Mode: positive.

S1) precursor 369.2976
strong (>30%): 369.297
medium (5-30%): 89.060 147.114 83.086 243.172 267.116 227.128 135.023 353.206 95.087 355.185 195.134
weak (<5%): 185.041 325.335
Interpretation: Small ions: 89.060 C4H9O2+, 83.086 C6H11+. Formula: undetermined. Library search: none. Retention 6.1 min.

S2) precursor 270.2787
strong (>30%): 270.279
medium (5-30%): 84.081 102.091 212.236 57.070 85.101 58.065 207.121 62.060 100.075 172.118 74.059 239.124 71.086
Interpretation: C17H36NO+; most likely C17H35NO as [M+H]+. No structure assigned. Retention 6.2 min.
Peak formulas, by exact mass: 57.070 C4H9+; 58.065 C3H8N+; 62.060 C2H8NO+; 71.086 C5H11+; 84.081 C5H10N+; 85.101 C6H13+; 100.075 C5H10NO+; 102.091 C5H12NO+; 270.279 C17H36NO+ precursor

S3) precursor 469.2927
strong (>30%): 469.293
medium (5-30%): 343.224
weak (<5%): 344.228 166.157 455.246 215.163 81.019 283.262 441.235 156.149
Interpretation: C27H42NaO5+; most likely C27H42O5 as [M+Na]+. No structure assigned. A better scan would help confirm this. Retention 6.3 min.
Peak formulas, by exact mass: 81.019 CH5O4+; 215.163 C12H23O3+; 283.262 C18H35O2+; 343.224 C20H32NaO3+; 469.293 C27H42NaO5+ precursor

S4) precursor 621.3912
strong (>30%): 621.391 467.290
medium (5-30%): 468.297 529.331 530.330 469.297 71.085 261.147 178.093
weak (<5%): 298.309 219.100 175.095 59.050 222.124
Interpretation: Small ions: 71.085 C5H11+. Formula: undetermined. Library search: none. Retention 6.4 min.

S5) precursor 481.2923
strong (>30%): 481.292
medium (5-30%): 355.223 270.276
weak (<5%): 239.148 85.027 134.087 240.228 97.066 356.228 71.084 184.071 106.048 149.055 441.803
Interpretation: Tentative composition C28H42NaO5+. A better scan would help confirm this. Retention 6.4 min.

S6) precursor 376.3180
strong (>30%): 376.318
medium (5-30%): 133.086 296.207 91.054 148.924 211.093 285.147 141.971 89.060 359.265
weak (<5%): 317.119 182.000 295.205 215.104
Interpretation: Tentative composition C22H43NNaO2+. This ion alone may not settle the call. Retention 6.6 min.

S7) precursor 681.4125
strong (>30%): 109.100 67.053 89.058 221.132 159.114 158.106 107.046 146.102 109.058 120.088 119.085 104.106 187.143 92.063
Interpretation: Tentative composition C42H58NaO6+. A better scan would help confirm this. Retention 6.6 min.

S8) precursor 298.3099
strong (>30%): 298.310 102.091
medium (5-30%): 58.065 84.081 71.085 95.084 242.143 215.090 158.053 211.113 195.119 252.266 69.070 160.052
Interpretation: Composition C19H40NO+; not identified further. Retention 6.7 min.

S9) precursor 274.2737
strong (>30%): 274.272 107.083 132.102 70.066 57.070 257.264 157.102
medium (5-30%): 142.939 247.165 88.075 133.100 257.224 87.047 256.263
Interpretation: Neutral losses: H2O to 256.263. Small ions: 132.102 C6H14NO2+, 88.075 C4H10NO+, 70.066 C4H8N+, 57.070 C4H9+. Formula: undetermined. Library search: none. Retention 6.7 min.

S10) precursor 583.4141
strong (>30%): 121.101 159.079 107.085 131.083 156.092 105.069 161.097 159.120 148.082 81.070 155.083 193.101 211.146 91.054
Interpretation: Small ions: 121.101 C9H13+, 107.085 C8H11+, 91.054 C7H7+, 81.070 C6H9+. Formula: undetermined. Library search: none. Retention 6.9 min.

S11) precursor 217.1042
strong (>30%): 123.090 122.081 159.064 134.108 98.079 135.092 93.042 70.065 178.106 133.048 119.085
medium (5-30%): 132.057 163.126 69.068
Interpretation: Small ions: 122.081 C4H12NO3+, 119.085 C9H11+, 70.065 C4H8N+. Formula: undetermined. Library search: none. Retention 7.0 min.

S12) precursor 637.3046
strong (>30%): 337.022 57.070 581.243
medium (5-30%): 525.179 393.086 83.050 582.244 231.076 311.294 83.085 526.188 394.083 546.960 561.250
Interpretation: Tentative composition C23H46N6NaO13+. Retention 7.1 min.
Peak formulas, by exact mass: 57.070 C4H9+; 83.050 C5H7O+; 83.085 C6H11+; 231.076 C12H11N2O3+

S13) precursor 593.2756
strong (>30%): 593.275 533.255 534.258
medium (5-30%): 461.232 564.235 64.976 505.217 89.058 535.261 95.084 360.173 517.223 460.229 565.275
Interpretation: Tentative composition C35H37N4O5+. Retention 7.1 min.
Peak formulas, by exact mass: 360.173 C27H22N+; 460.229 C32H30NO2+; 505.217 C35H27N3O+•; 517.223 C32H29N4O3+; 533.255 C33H33N4O3+; 564.235 C33H32N4O5+•; 593.275 C35H37N4O5+ precursor

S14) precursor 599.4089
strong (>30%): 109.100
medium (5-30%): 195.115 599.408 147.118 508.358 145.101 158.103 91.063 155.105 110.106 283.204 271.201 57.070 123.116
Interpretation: Small ions: 147.118 C11H15+, 145.101 C11H13+, 123.116 C9H15+, 109.100 C8H13+, 57.070 C4H9+. Formula: undetermined. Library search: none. Retention 7.2 min.

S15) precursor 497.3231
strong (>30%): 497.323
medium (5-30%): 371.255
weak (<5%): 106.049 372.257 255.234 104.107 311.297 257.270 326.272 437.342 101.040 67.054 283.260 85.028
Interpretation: C29H46NaO5+; most likely C29H46O5 as [M+Na]+. No structure assigned. A better scan would help confirm this. Retention 7.2 min.
Peak formulas, by exact mass: 67.054 C5H7+; 85.028 C4H5O2+; 371.255 C22H36NaO3+; 497.323 C29H46NaO5+ precursor

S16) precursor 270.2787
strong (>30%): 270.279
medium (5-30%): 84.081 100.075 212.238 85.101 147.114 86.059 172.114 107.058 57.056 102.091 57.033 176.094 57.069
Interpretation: C17H36NO+; most likely C17H35NO as [M+H]+. No structure assigned. Retention 7.4 min.

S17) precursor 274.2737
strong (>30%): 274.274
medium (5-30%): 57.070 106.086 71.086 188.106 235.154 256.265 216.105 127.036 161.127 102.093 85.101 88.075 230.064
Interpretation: Tentatively Lauryldiethanolamine, CCCCCCCCCCCCN(CCO)CCO or a related isomer (C16H35NO2, [M+H]+). Retention 7.5 min.
Peak formulas, by exact mass: 57.070 C4H9+; 71.086 C5H11+; 85.101 C6H13+; 88.075 C4H10NO+; 106.086 C4H12NO2+; 256.265 C16H34NO+; 274.274 C16H36NO2+ precursor
Candidates, with the chance of each: 44% Lauryldiethanolamine, CCCCCCCCCCCCN(CCO)CCO as [M+H]+; 7% Palmitic acid, CCCCCCCCCCCCCCCC(=O)O as [M+NH4]+; 6% Methyl pentadecanoate, CCCCCCCCCCCCCCC(=O)OC as [M+NH4]+; 43% not listed

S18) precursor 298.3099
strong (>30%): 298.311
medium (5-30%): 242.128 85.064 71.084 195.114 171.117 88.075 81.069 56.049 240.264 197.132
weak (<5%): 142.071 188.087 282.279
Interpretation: Tentative composition C19H40NO+. Retention 7.6 min.

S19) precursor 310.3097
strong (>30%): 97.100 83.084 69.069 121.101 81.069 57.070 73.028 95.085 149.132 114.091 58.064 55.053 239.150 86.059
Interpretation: Probably FA 20:1 amide, C20H39NO, as [M+H]+. Retention 7.6 min.

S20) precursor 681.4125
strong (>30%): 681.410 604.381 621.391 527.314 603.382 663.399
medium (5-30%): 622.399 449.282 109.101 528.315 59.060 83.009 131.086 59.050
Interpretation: Tentative composition C42H58NaO6+. The call may need more than this one scan. Retention 7.7 min.
Peak formulas, by exact mass: 59.050 C3H7O+; 109.101 C8H13+; 131.086 C10H11+; 621.391 C40H54NaO4+; 663.399 C42H56NaO5+; 681.410 C42H58NaO6+ precursor
Candidates for C42H58O6 [M+Na]+, with the chance of each: 40% Fucoxanthin, CC(=O)OC1CC(C)(C)C(=C=CC(C)=CC=CC(C)=CC=CC=C(C)C=CC=C(C)C(=O)CC23OC2(C)CC(O)CC3(C)C)C(C)(O)C1; 3% CC(=O)OC1CC(C)(C)C2(C=CC(C)=CC=CC(C)=CC=CC=C(C)C=CC=C(C)C(=O)CC34OC3(C)CC(O)CC4(C)C)OC2(C)C1; 57% not listed

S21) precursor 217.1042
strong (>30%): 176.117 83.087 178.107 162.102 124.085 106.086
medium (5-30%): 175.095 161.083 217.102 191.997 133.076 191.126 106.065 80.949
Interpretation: Small ions: 162.102 C9H12N3+, 133.076 C8H9N2+, 106.086 C4H12NO2+. Formula: undetermined. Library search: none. Retention 7.8 min.

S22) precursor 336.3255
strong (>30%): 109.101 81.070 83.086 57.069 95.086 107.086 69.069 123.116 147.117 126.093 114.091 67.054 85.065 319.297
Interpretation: A weak lead: FA 22:2 amide, C22H41NO, [M+H]+. Retention 7.9 min.
Peak formulas, by exact mass: 57.069 C4H9+; 67.054 C5H7+; 81.070 C6H9+; 83.086 C6H11+; 85.065 C5H9O+; 95.086 C7H11+; 107.086 C8H11+; 109.101 C8H13+; 114.091 C6H12NO+; 123.116 C9H15+; 147.117 C11H15+

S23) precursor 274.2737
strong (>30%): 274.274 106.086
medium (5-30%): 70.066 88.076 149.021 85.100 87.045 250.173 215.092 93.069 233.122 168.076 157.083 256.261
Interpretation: Composition C16H36NO2+; not identified further. Retention 8.1 min.
Peak formulas, by exact mass: 70.066 C4H8N+; 85.100 C6H13+; 87.045 C4H7O2+; 88.076 C4H10NO+; 93.069 C7H9+; 106.086 C4H12NO2+; 274.274 C16H36NO2+ precursor
Candidates, with the chance of each: 30% Palmitic acid, CCCCCCCCCCCCCCCC(=O)O as [M+NH4]+; 13% Lauryldiethanolamine, CCCCCCCCCCCCN(CCO)CCO as [M+H]+; 57% not listed

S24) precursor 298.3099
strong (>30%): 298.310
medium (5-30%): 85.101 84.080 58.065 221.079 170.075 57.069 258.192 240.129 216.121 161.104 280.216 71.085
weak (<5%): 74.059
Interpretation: C19H40NO+; most likely C19H39NO as [M+H]+. No structure assigned. Retention 8.1 min.

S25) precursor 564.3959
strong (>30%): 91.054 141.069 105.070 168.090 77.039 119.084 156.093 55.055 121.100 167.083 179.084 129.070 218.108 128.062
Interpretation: Small ions: 141.069 C11H9+, 129.070 C10H9+, 105.070 C8H9+, 91.054 C7H7+, 77.039 C6H5+, 55.055 C4H7+. Formula: undetermined. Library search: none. Retention 8.2 min.

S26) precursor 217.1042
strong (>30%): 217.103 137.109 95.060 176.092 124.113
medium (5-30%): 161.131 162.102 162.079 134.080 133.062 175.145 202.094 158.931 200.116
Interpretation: Small ions: 162.102 C9H12N3+, 95.060 C5H7N2+. Formula: undetermined. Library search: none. Retention 8.2 min.

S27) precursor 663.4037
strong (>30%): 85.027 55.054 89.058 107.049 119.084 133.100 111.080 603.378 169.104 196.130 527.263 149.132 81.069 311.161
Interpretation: Tentative composition C42H56NaO5+. This ion alone may not settle the call. Retention 8.3 min.

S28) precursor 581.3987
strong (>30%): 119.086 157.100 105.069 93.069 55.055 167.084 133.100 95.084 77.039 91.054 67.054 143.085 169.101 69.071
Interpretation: Tentative composition C40H53O3+. Retention 8.4 min.
Peak formulas, by exact mass: 55.055 C4H7+; 67.054 C5H7+; 77.039 C6H5+; 91.054 C7H7+; 93.069 C7H9+; 105.069 C8H9+; 119.086 C9H11+; 143.085 C11H11+; 169.101 C13H13+

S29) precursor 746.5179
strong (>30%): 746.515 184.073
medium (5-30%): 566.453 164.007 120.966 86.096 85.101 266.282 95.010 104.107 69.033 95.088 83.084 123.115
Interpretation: Neutral losses: C6H12O6 to 566.453. Small ions: 104.107 C5H14NO+, 86.096 C5H12N+, 85.101 C6H13+. Formula: undetermined. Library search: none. Retention 8.6 min.

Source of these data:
Sample origin: Tunicata
Mass spectrometer: 6545 Q-TOF LC/MS
Preparation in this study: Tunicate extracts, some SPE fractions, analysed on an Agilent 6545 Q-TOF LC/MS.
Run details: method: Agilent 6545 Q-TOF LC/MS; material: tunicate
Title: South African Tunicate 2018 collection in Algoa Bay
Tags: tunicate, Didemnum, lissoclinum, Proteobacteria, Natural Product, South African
